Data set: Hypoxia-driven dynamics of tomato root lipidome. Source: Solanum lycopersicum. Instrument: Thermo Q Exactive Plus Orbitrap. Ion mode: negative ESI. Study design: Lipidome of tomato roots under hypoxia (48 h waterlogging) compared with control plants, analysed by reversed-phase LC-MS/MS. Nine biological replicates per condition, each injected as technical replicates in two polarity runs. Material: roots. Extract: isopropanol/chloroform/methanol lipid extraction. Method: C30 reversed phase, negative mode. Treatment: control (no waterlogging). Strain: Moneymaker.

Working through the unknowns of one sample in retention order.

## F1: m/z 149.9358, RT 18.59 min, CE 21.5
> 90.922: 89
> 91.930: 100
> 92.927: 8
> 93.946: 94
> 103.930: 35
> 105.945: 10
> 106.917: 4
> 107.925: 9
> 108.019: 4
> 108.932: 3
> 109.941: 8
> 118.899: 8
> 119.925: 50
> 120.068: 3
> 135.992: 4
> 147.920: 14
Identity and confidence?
Reads as inorganic or metal-containing ion.

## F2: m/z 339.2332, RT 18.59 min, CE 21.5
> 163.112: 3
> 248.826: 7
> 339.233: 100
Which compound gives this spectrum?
Composition C23H31O2-; not identified further.

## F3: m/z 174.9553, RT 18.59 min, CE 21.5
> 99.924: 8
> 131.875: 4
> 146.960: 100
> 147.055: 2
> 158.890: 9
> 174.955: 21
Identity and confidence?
Reads as inorganic or metal-containing ion.

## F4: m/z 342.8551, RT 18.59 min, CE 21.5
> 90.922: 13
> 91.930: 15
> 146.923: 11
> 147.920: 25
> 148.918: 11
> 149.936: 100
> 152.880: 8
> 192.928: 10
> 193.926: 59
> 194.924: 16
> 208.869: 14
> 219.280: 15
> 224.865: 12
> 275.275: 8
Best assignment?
Reads as inorganic or metal-containing ion.

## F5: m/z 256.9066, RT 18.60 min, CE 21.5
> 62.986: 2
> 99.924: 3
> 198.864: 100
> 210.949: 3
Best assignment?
Reads as inorganic or metal-containing ion. This scan alone may not settle the call.

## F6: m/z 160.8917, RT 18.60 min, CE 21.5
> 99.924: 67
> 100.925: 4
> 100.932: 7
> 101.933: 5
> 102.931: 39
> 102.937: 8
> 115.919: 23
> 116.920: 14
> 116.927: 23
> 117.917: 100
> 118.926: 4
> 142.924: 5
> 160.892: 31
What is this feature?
Reads as inorganic or metal-containing ion. The spectrum may be mixed.

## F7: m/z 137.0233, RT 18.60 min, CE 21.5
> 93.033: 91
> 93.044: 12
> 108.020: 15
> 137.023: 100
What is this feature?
Reads as inorganic or metal-containing ion. This scan alone may not settle the call. The spectrum may be mixed.

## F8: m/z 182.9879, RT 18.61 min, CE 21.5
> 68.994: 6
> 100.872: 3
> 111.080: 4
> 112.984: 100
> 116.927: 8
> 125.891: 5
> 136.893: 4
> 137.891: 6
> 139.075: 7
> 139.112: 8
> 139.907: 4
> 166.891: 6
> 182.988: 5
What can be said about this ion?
Reads as inorganic or metal-containing ion.

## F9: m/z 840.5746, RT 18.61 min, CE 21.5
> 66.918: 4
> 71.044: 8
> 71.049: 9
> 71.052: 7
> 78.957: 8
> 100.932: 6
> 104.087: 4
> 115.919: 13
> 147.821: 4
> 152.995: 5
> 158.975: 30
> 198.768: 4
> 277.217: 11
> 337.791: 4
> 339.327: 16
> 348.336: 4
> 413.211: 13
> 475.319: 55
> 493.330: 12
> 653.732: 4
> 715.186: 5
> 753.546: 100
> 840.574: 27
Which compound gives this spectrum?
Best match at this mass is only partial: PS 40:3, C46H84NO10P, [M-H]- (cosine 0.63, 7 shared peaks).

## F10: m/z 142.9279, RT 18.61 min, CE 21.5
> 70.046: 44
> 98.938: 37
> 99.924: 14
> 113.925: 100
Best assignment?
Reads as inorganic or metal-containing ion.

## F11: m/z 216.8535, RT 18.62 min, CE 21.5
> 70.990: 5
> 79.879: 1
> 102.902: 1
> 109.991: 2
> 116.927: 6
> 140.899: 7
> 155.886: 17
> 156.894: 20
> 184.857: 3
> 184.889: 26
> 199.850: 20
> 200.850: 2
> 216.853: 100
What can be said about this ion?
Reads as inorganic or metal-containing ion. The spectrum may be mixed.

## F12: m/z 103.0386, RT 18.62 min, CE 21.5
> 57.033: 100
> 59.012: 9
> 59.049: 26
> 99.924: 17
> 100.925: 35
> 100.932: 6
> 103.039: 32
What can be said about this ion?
Losses from the precursor: CH2O2 to 57.033. The spectrum may be mixed.

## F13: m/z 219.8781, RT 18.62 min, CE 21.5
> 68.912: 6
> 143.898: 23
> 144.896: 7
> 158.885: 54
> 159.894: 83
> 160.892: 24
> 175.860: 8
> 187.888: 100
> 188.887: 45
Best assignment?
Reads as inorganic or metal-containing ion.

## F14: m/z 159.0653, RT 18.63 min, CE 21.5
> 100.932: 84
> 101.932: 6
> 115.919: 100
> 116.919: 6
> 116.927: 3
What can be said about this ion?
Reads as inorganic or metal-containing ion. The spectrum may be mixed.

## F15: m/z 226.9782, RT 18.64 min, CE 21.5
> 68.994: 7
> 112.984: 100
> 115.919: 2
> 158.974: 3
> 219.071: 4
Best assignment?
Reads as inorganic or metal-containing ion. This scan alone may not settle the call.
